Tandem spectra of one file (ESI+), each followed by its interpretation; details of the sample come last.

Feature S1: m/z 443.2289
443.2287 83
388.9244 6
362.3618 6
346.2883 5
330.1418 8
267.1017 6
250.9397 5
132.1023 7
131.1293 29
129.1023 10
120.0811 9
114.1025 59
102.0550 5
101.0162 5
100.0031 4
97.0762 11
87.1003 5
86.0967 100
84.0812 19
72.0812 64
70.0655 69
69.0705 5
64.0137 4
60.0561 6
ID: Likely formula C23H30N4O5 ([M+H]+, ion C23H31N4O5+). This scan alone may not settle the call. tR 185 s.
Assigned peaks: 443.2287 C23H31N4O5+ (precursor); 267.1017 C17H15O3+ loss of C6H16N4O2; 132.1023 C6H14NO2+; 131.1293 C5H15N4+; 129.1023 C6H13N2O+; 120.0811 C8H10N+; 114.1025 C5H12N3+; 102.0550 C4H8NO2+; 100.0031 C3H2NO3+; 97.0762 C5H9N2+; 86.0967 C5H12N+; 84.0812 C5H10N+; 72.0812 C4H10N+; 70.0655 C4H8N+; 69.0705 C5H9+

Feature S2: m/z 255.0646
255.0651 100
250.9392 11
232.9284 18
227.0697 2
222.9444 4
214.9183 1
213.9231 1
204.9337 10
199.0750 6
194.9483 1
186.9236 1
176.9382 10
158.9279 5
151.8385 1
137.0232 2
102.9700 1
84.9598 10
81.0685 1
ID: Likely inorganic or metal-containing ion. tR 188 s.

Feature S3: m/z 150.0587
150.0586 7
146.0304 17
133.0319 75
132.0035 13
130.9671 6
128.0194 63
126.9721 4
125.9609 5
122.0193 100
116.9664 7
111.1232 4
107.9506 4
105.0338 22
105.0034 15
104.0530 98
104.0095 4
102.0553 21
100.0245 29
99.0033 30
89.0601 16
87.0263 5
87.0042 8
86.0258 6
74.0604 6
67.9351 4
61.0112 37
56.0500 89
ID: The ion is C5H12NO2S+. tR 195 s.
Assigned peaks: 150.0586 C5H12NO2S+ (precursor); 133.0319 C5H9O2S+ loss of NH3; 104.0530 C4H10NS+ loss of CH2O2; 102.0553 C4H8NO2+ loss of CH4S; 89.0601 C4H9O2+ loss of CH3NS; 87.0263 C4H7S+ loss of CH5NO2; 74.0604 C3H8NO+ loss of C2H4OS; 61.0112 C2H5S+ loss of C3H7NO2; 56.0500 C3H6N+ loss of C2H6O2S

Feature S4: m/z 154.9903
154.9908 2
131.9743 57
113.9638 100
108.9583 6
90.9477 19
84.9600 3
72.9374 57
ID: Likely inorganic or metal-containing ion. tR 176 s.

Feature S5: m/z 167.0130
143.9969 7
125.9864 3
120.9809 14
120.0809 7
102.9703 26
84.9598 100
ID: Likely inorganic or metal-containing ion. tR 195 s.

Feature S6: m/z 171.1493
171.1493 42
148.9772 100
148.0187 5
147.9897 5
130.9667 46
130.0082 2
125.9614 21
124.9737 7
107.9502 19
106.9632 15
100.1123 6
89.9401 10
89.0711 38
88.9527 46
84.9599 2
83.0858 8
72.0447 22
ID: Ion formula probably C9H19N2O+. Some main peaks are unassigned, so the spectrum may be mixed. tR 194 s.

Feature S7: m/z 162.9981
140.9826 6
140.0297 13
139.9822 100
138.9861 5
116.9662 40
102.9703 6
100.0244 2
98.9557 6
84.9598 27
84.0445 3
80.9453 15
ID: Likely inorganic or metal-containing ion. This scan alone may not settle the call. tR 196 s.

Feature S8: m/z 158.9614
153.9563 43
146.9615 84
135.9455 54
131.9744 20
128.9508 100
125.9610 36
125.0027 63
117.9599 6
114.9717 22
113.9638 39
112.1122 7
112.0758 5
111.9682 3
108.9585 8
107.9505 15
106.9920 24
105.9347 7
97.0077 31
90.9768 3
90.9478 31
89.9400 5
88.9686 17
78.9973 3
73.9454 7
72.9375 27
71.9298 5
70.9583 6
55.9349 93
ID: Likely inorganic or metal-containing ion. tR 194 s.

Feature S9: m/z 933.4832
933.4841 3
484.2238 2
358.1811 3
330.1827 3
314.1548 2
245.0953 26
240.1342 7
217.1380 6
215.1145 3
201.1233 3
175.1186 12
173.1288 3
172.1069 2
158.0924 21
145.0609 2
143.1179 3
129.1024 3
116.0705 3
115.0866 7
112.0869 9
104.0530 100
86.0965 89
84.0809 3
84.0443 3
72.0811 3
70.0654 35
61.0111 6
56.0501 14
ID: Low-mass fragments fit 158.0924 C6H12N3O2+, 115.0866 C5H11N2O+, 112.0869 C5H10N3+, 86.0965 C5H12N+, 70.0654 C4H8N+, 56.0501 C3H6N+. Commonly read as 86.0965 (leucine or isoleucine immonium), 70.0654 (proline immonium), though other structures fit. No formula scored well. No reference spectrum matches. tR 191 s.

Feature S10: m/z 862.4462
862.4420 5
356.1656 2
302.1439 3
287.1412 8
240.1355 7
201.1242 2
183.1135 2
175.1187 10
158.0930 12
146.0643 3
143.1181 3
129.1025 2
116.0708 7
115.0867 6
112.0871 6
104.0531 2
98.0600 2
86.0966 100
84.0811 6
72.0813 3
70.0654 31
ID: Ion formula probably C43H60N9O10+. The call may need more than this one scan. tR 187 s.
Candidates for C43H59N9O10 [M+H]+, with the chance of each: 11% CC(C)C(N)C(=O)N1CCCC1C(=O)NC(Cc1ccccc1)C(=O)NC(Cc1ccccc1)C(=O)N1CCCC1C(=O)NC(CCC(N)=O)C(=O)NC(CCC(N)=O)C(=O)O (in silico); 89% none of these
Assigned peaks: 862.4420 C43H60N9O10+ (precursor); 175.1187 C6H15N4O2+; 158.0930 C6H12N3O2+; 116.0708 C5H10NO2+; 115.0867 C5H11N2O+; 112.0871 C5H10N3+; 86.0966 C5H12N+; 84.0811 C5H10N+; 70.0654 C4H8N+

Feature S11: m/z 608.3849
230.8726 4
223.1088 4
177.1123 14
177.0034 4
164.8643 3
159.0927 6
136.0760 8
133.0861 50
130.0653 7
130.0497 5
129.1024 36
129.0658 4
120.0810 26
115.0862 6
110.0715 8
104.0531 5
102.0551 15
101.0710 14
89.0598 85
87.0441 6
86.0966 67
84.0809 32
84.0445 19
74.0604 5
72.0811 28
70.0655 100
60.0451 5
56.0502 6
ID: Ion formula probably C26H58NO14+. tR 184 s.
Assigned peaks: 177.1123 C8H17O4+; 133.0861 C6H13O3+; 89.0598 C4H9O2+; 87.0441 C4H7O2+

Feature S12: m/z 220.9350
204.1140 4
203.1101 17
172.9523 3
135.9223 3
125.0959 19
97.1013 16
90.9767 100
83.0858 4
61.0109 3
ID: No formula scored well. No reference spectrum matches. tR 196 s.

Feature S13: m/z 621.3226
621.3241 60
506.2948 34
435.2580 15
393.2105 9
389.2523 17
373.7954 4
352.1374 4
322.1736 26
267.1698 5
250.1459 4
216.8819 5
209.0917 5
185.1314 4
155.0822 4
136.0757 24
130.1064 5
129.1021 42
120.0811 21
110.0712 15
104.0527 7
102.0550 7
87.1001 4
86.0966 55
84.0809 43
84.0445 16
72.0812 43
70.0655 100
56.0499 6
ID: Likely formula C27H46N6O9 ([M+Na]+, ion C27H46N6NaO9+). Another ion of the same compound would help confirm this. tR 179 s.
Assigned peaks: 621.3241 C27H46N6NaO9+ (precursor); 506.2948 C23H41N5NaO6+ loss of C4H5NO3; 352.1374 C15H23NNaO7+; 322.1736 C14H25N3NaO4+; 267.1698 C14H23N2O3+; 209.0917 C10H13N2O3+; 155.0822 C7H11N2O2+; 136.0757 C8H10NO+; 129.1021 C6H13N2O+; 120.0811 C8H10N+; 110.0712 C5H8N3+; 102.0550 C4H8NO2+; 86.0966 C5H12N+; 84.0809 C5H10N+; 84.0445 C4H6NO+; 72.0812 C4H10N+; 70.0655 C4H8N+; 56.0499 C3H6N+

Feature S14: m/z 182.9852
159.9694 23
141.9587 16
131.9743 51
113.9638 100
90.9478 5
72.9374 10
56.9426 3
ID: Likely inorganic or metal-containing ion. tR 192 s.

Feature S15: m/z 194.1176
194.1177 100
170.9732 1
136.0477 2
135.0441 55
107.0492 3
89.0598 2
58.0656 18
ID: [M]+ of C11H16NO2; best candidate, uncertain: (4-carboxyphenyl)methyl-trimethylazanium, C[N+](C)(C)Cc1ccc(C(=O)O)cc1. tR 177 s.
Candidates for C11H16NO2 [M]+, with the chance of each: 58% (4-carboxyphenyl)methyl-trimethylazanium, C[N+](C)(C)Cc1ccc(C(=O)O)cc1; 6% (3-carboxyphenyl)methyl-trimethylazanium, C[N+](C)(C)Cc1cccc(C(=O)O)c1; 36% none of these
Assigned peaks: 194.1177 C11H16NO2+ (precursor); 135.0441 C8H7O2+ loss of C3H9N; 107.0492 C7H7O+ loss of C4H9NO; 58.0656 C3H8N+ loss of C8H8O2
